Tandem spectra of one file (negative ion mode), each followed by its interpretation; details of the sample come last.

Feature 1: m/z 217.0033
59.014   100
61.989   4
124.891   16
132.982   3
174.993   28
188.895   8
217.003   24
Mass differences fit C2H2O to 174.993. Fragments with one fitting formula: 59.014 C2H3O2-. Candidate ion formulas, none certain: C4H11O6P2-, score 0.13. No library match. CE 27.5.

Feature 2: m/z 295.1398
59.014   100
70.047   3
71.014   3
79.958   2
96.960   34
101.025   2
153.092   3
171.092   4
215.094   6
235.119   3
Ion C12H23O8-, likely [M+CH3COO]- of C10H20O6; structure open. Confidence 0.82. CE 27.5.
Assigned peaks: 215.094 = C10H15O5- loss of C2H8O3 | 59.014 = C2H3O2-

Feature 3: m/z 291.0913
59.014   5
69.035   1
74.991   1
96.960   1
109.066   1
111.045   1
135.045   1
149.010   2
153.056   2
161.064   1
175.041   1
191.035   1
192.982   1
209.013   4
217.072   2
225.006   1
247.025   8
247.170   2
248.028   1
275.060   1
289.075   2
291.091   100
Fragments with one fitting formula: 153.056 C8H9O3-, 111.045 C6H7O2-, 109.066 C7H9O-, 69.035 C4H5O-, 59.014 C2H3O2-. Formula: undetermined. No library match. CE 27.5.

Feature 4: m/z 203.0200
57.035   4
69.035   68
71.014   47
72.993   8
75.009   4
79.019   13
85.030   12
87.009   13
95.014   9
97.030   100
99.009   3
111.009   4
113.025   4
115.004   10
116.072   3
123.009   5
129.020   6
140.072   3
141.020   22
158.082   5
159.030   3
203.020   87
Tentatively Daucic acid, O=C(O)C1=CC(O)C(O)C(C(=O)O)O1 (C7H8O7, [M-H]-). Confidence 0.62. CE 27.5.
Assigned peaks: 203.020 = C7H7O7- precursor | 141.020 = C6H5O4- loss of CH2O3 | 129.020 = C5H5O4- loss of C2H2O3 | 115.004 = C4H3O4- loss of C3H4O3 | 97.030 = C5H5O2- loss of C2H2O5 | 95.014 = C5H3O2- loss of C2H4O5 | 87.009 = C3H3O3- loss of C4H4O4 | 85.030 = C4H5O2- loss of C3H2O5 | 79.019 = C5H3O- loss of C2H4O6 | 75.009 = C2H3O3- loss of C5H4O4 | 72.993 = C2HO3- loss of C5H6O4 | 71.014 = C3H3O2- loss of C4H4O5 | 69.035 = C4H5O- loss of C3H2O6
Candidates for C7H8O7 [M-H]-, with the chance of each: Daucic acid, O=C(O)C1=CC(O)C(O)C(C(=O)O)O1: 0.62 | O=C(O)CC(O)C1OC(=O)C(O)=C1O: 0.04 | something else: 0.34

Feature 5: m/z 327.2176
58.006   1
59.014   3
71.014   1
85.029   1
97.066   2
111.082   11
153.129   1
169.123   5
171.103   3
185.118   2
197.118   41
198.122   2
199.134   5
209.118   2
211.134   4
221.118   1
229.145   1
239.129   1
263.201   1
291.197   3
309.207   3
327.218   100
Ion C18H31O5-, likely [M-H]- of C18H32O5; structure open. Likely class: Fatty Acyls. Confidence 0.98. CE 27.5.
Assigned peaks: 327.218 = C18H31O5- precursor | 309.207 = C18H29O4- loss of H2O | 291.197 = C18H27O3- loss of 2 H2O | 211.134 = C12H19O3- loss of C6H12O2 | 209.118 = C12H17O3- loss of C6H14O2 | 199.134 = C11H19O3- loss of C7H12O2 | 197.118 = C11H17O3- loss of C7H14O2 | 185.118 = C10H17O3- loss of C8H14O2 | 171.103 = C9H15O3- loss of C9H16O2 | 169.123 = C10H17O2- loss of C8H14O3 | 111.082 = C7H11O- | 97.066 = C6H9O- | 59.014 = C2H3O2-

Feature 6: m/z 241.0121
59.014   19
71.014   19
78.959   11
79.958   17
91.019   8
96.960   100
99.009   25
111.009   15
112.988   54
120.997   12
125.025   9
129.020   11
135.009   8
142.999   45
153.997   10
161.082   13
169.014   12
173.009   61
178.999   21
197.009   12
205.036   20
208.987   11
Mass differences fit CH4O to 208.987, HCl to 205.036, C6H10O5 to 78.959. Fragments with one fitting formula: 173.009 C6H5O6-, 142.999 C5H3O5-, 129.020 C5H5O4-, 111.009 C5H3O3-, 99.009 C4H3O3-, 71.014 C3H3O2-, 59.014 C2H3O2-. Formula: undetermined. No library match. CE 27.5.

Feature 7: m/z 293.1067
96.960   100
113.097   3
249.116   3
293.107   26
Candidate ion formulas, none certain: C12H21O6S-, score 0.85. Top candidate: [M-H]- of C12H22O6S. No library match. CE 27.5.

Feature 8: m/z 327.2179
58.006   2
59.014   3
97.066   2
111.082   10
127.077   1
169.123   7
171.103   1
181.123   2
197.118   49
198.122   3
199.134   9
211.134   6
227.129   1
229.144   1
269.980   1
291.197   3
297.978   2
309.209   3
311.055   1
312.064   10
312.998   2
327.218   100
Ion C18H31O5-, likely [M-H]- of C18H32O5; structure open. Likely class: Fatty Acyls. Confidence 0.98. CE 27.5.
Assigned peaks: 327.218 = C18H31O5- precursor | 309.209 = C18H29O4- loss of H2O | 291.197 = C18H27O3- loss of 2 H2O | 211.134 = C12H19O3- loss of C6H12O2 | 199.134 = C11H19O3- loss of C7H12O2 | 197.118 = C11H17O3- loss of C7H14O2 | 181.123 = C11H17O2- loss of C7H14O3 | 169.123 = C10H17O2- loss of C8H14O3 | 111.082 = C7H11O- | 59.014 = C2H3O2-

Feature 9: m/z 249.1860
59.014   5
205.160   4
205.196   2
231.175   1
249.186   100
Probably FA 16:3, C16H26O2, as [M-H]-. Confidence 0.86. CE 27.5.
Assigned peaks: 249.186 = C16H25O2- precursor | 231.175 = C16H23O- loss of H2O | 205.196 = C15H25- loss of CO2 | 205.160 = C14H21O- loss of C2H4O | 59.014 = C2H3O2- loss of C14H22

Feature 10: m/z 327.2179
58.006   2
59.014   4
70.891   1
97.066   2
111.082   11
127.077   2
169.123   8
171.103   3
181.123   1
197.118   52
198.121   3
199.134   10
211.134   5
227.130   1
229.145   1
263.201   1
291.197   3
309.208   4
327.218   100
Ion C18H31O5-, likely [M-H]- of C18H32O5; structure open. Likely class: Fatty Acyls. Confidence 1.00. CE 27.5.
Assigned peaks: 327.218 = C18H31O5- precursor | 309.208 = C18H29O4- loss of H2O | 291.197 = C18H27O3- loss of 2 H2O | 211.134 = C12H19O3- loss of C6H12O2 | 199.134 = C11H19O3- loss of C7H12O2 | 197.118 = C11H17O3- loss of C7H14O2 | 171.103 = C9H15O3- loss of C9H16O2 | 169.123 = C10H17O2- loss of C8H14O3 | 111.082 = C7H11O- | 97.066 = C6H9O- | 59.014 = C2H3O2-

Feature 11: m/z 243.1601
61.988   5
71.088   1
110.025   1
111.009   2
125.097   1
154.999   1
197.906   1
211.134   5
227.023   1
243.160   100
Mass differences fit CH4O to 211.134. Fragments with one fitting formula: 125.097 C8H13O-. Formula: undetermined. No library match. CE 27.5.

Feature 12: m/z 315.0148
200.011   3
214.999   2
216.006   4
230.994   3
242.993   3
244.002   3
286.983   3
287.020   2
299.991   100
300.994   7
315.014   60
[M-H]- of C15H8O8; a weak lead is 3-O-methylellagic acid, COc1c(O)cc2c(=O)oc3c(O)c(O)cc4c(=O)oc1c2c34 or something close to it. Confidence 0.51. CE 27.5.
Candidates for C15H8O8 [M-H]-, with the chance of each: 3-O-methylellagic acid, COc1c(O)cc2c(=O)oc3c(O)c(O)cc4c(=O)oc1c2c34: 0.28 | COc1cc2c(=O)oc3c(O)c(O)cc4c(=O)oc(c1O)c2c34: 0.11 | COc1c(O)cc2oc(=O)c3cc(O)c(O)c4oc(=O)c1c2c43 (in silico): 0.07 | something else: 0.54

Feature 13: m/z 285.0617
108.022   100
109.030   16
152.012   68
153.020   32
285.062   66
[M-H]- of C12H14O8; a weak lead is O=C(O)c1cc(OC2OCC(O)C(O)C2O)ccc1O or something close to it. Confidence 0.53. CE 27.5.
Assigned peaks: 285.062 = C12H13O8- precursor | 153.020 = C7H5O4- loss of C5H8O4 | 152.012 = C7H4O4-• | 109.030 = C6H5O2- loss of C6H8O6 | 108.022 = C6H4O2-•
Candidates for C12H14O8 [M-H]-, with the chance of each: O=C(O)c1cc(OC2OCC(O)C(O)C2O)ccc1O: 0.41 | 2,3-dihydroxybenzoic acid, O=C(O)c1cccc(OC2OCC(O)C(O)C2O)c1O: 0.04 | something else: 0.55

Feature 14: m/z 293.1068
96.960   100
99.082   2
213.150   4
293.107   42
Candidate ion formulas, none certain: C12H21O6S-, score 0.71. Top candidate: [M-H]- of C12H22O6S. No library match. CE 27.5.

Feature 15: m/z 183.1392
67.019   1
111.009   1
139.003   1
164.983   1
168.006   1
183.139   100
Best ion formula, uncertain: C11H19O2-. CE 27.5.

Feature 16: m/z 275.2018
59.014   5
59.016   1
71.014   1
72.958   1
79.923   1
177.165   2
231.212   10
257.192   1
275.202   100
Tentatively the lipid FA 18:4 (C18H28O2, [M-H]-). Confidence 0.57. CE 27.5.
Assigned peaks: 275.202 = C18H27O2- precursor | 257.192 = C18H25O- loss of H2O | 231.212 = C17H27- loss of CO2 | 177.165 = C13H21- loss of C5H6O2 | 71.014 = C3H3O2- | 59.014 = C2H3O2-

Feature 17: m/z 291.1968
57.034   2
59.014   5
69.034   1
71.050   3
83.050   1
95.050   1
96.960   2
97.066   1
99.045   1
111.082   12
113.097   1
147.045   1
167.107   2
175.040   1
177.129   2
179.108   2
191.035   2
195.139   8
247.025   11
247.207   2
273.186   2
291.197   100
Tentatively the lipid FA 18:4;O (C18H28O3, [M-H]-). Confidence 0.60. CE 27.5.
Assigned peaks: 291.197 = C18H27O3- precursor | 273.186 = C18H25O2- loss of H2O | 247.207 = C17H27O- loss of CO2 | 195.139 = C12H19O2- loss of C6H8O | 179.108 = C11H15O2- loss of C7H12O | 177.129 = C12H17O- loss of C6H10O2 | 167.107 = C10H15O2- loss of C8H12O | 147.045 = C9H7O2- loss of C9H20O | 113.097 = C7H13O- loss of C11H14O2 | 111.082 = C7H11O- loss of C11H16O2 | 99.045 = C5H7O2- loss of C13H20O | 97.066 = C6H9O- loss of C12H18O2 | 95.050 = C6H7O- loss of C12H20O2 | 83.050 = C5H7O- | 71.050 = C4H7O- | 69.034 = C4H5O- | 59.014 = C2H3O2- | 57.034 = C3H5O-

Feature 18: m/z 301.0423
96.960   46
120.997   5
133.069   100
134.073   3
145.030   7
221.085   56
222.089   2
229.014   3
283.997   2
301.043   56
Mass differences fit SO3 to 221.085. Candidate ion formulas, none certain: C9H17O7S2-, score 0.87. Under C9H17O7S2-: peaks explained: 221.085 C9H17O4S-, 145.030 C9H5O2-, 133.069 C6H13OS-, 120.997 C3H5O3S-, 96.960 HO4S-. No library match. CE 27.5.

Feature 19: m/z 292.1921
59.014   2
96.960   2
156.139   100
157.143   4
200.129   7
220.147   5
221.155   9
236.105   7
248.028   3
Likely Nonivamide, CCCCCCCCC(=O)NCc1ccc(O)c(OC)c1 (C17H27NO3, [M-H]-). Likely class: Phenols. Confidence 0.74. CE 27.5.
Assigned peaks: 221.155 = C14H21O2- loss of C3H5NO | 200.129 = C10H18NO3- loss of C7H8 | 156.139 = C9H18NO- loss of C8H8O2
Candidates for C17H27NO3 [M-H]-, with the chance of each: Nonivamide, CCCCCCCCC(=O)NCc1ccc(O)c(OC)c1: 0.74 | Nordihydrocapsaicin, COc1cc(CNC(=O)CCCCCC(C)C)ccc1O: 0.16 | something else: 0.10

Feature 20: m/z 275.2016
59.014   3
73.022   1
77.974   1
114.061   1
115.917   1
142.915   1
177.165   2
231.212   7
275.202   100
Tentatively the lipid FA 18:4 (C18H28O2, [M-H]-). Confidence 0.55. CE 27.5.
Assigned peaks: 275.202 = C18H27O2- precursor | 231.212 = C17H27- loss of CO2 | 177.165 = C13H21- loss of C5H6O2 | 59.014 = C2H3O2-

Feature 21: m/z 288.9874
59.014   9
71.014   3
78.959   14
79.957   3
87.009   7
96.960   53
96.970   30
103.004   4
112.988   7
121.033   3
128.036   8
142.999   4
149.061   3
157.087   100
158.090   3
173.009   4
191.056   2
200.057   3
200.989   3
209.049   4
Fragments with one fitting formula: 87.009 C3H3O3-, 59.014 C2H3O2-. Formula: undetermined. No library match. CE 27.5.

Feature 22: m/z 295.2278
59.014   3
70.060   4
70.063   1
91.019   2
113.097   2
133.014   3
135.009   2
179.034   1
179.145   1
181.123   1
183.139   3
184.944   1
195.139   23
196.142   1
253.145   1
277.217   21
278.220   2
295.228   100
Tentatively the lipid FA 18:2;O (C18H32O3, [M-H]-). Confidence 0.53. CE 27.5.
Assigned peaks: 295.228 = C18H31O3- precursor | 277.217 = C18H29O2- loss of H2O | 195.139 = C12H19O2- loss of C6H12O | 183.139 = C11H19O2- loss of C7H12O | 181.123 = C11H17O2- loss of C7H14O | 179.145 = C12H19O- loss of C6H12O2 | 113.097 = C7H13O- loss of C11H18O2 | 59.014 = C2H3O2-

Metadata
Study organism: Syzygium hancei
Acquired on: Q Exactive
Study: Reference metabolome of Syzygium hancei, several tissues, redundant spectra removed
